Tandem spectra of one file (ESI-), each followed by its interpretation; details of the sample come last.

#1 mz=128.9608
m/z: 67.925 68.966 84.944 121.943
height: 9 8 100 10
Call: Reads as inorganic or metal-containing ion. A better scan would help confirm this. The spectrum may be mixed. RT 17.2 min. Collision energy 53.

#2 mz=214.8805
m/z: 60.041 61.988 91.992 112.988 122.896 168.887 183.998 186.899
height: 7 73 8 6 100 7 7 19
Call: Reads as inorganic or metal-containing ion. RT 17.2 min. Collision energy 53.

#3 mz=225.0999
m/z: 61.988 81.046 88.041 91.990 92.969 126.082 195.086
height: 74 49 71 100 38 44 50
ann: - [C4H5N2-] [C3H6NO2-] - - - -
Call: Tentative composition C9H13N4O3-. A better scan would help confirm this. RT 16.8 min. Collision energy 53.

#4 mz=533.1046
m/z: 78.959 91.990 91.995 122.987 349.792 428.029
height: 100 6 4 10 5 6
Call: Reads as inorganic or metal-containing ion. RT 16.5 min. Collision energy 53.

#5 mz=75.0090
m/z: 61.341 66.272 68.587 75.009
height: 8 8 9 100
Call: Tentative composition C2H3O3-. May be an in-source fragment. RT 16.9 min. Collision energy 53.

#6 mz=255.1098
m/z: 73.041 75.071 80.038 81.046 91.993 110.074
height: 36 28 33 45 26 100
ann: [C2H5N2O-] - [C4H4N2-•] [C4H5N2-] - -
Call: [M-H]- of C10H16N4O4; probably Thr-His, CC(O)C(N)C(=O)NC(Cc1cnc[nH]1)C(=O)O or a near isomer. RT 17.2 min. Collision energy 53.
Chance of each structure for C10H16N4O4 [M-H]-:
- Thr-His, CC(O)C(N)C(=O)NC(Cc1cnc[nH]1)C(=O)O 75%
- not listed 25%

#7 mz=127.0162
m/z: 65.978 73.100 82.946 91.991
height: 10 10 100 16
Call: Reads as inorganic or metal-containing ion. The spectrum may be mixed. RT 16.6 min. Collision energy 53.

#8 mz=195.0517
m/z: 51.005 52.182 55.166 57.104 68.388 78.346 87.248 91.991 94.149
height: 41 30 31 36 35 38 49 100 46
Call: Tentative composition C6H11O7-. A better scan would help confirm this. Much of the strong signal is not assigned to this ion. RT 17.0 min. Collision energy 53.

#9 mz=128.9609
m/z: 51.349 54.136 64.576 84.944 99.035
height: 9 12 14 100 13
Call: Reads as inorganic or metal-containing ion. A better scan would help confirm this. The spectrum may be mixed. RT 16.8 min. Collision energy 53.

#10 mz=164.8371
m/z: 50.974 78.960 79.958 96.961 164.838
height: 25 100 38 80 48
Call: Reads as inorganic or metal-containing ion. A better scan would help confirm this. RT 16.8 min. Collision energy 53.

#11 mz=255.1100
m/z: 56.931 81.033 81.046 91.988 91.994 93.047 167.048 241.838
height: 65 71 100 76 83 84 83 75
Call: Tentative composition C10H15N4O4-. RT 16.7 min. Collision energy 53.

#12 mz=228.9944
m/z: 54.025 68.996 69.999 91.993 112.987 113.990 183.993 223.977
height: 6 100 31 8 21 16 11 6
ann: - [CF3-] - - - - - -
Call: The ion is C4H3F6O4-. A better scan would help confirm this. RT 17.1 min. Collision energy 53.

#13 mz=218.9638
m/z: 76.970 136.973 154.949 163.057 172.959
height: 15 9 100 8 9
ann: [CHO2S-] - [C2H3O4S2- (loss of CH2O2 + H2O)] - [C2H5O5S2- (loss of CH2O2)]
Call: Tentative composition C3H7O7S2-. RT 16.9 min. Collision energy 53.

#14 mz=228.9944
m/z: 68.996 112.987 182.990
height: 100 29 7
ann: [CF3-] - [C3HF6O2- (loss of CH2O2)]
Call: Tentative composition C4H3F6O4-. RT 16.5 min. Collision energy 53.

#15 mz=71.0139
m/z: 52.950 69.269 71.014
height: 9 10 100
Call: The ion is C3H3O2-. A better scan would help confirm this. RT 16.8 min. Collision energy 53.

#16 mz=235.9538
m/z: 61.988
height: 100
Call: Tentative formulas, best first: C5H3ClN3O4S-, score 0.12. RT 17.0 min. Collision energy 53.

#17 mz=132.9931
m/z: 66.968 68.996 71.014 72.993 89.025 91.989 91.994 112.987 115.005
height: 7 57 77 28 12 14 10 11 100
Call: Fragments with one fitting formula: 71.014 C3H3O2-. The spectrum may be mixed. RT 16.6 min. Collision energy 53.

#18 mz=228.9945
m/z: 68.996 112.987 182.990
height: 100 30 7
ann: [CF3-] - [C3HF6O2- (loss of CH2O2)]
Call: Tentative composition C4H3F6O4-. RT 16.9 min. Collision energy 53.

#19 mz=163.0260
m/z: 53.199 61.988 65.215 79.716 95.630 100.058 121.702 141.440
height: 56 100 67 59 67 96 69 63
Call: Tentative composition C6H3N4O2-. A better scan would help confirm this. Much of the strong signal is not assigned to this ion. The spectrum may be mixed. RT 16.6 min. Collision energy 53.

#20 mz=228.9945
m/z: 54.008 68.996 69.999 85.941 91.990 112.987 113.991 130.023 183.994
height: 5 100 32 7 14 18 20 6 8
ann: - [CF3-] - - - - - - -
Call: The ion is C4H3F6O4-. Likely class: Organooxygen compounds. A better scan would help confirm this. RT 16.8 min. Collision energy 53.

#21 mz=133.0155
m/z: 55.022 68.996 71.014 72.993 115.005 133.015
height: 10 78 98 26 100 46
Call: Tentative composition C5HN4O-. A better scan would help confirm this. RT 16.9 min. Collision energy 53.

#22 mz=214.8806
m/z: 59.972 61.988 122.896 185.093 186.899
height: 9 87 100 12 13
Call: Reads as inorganic or metal-containing ion. RT 16.8 min. Collision energy 53.

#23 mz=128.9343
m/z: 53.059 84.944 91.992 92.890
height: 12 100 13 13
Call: Reads as inorganic or metal-containing ion. RT 17.0 min. Collision energy 53.

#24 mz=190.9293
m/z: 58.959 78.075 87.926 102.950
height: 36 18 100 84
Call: Reads as inorganic or metal-containing ion. RT 16.9 min. Collision energy 53.

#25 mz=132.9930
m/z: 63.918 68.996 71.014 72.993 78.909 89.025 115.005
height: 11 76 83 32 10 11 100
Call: Fragments with one fitting formula: 71.014 C3H3O2-. The spectrum may be mixed. RT 17.0 min. Collision energy 53.

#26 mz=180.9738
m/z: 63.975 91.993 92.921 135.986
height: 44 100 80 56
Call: Reads as inorganic or metal-containing ion. RT 16.8 min. Collision energy 53.

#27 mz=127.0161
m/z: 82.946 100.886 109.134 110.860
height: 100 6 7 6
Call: Reads as inorganic or metal-containing ion. The spectrum may be mixed. RT 17.0 min. Collision energy 53.

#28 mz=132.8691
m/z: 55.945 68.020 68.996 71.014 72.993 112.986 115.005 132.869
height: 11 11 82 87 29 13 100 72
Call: Not annotated. The spectrum may be mixed. RT 16.9 min. Collision energy 53.

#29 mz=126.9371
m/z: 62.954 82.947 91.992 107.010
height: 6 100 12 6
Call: Reads as inorganic or metal-containing ion. RT 17.2 min. Collision energy 53.

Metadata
Organism: Mus musculus
Instrument: Thermo Q Exactive Orbitrap
Sample: time: 4 h after injection; treatment: intracerebroventricular leptin; dose: 3 µg per mouse; material: duodenum intestinal content; treatment group: Leptin; sample source: Intestinal content
Data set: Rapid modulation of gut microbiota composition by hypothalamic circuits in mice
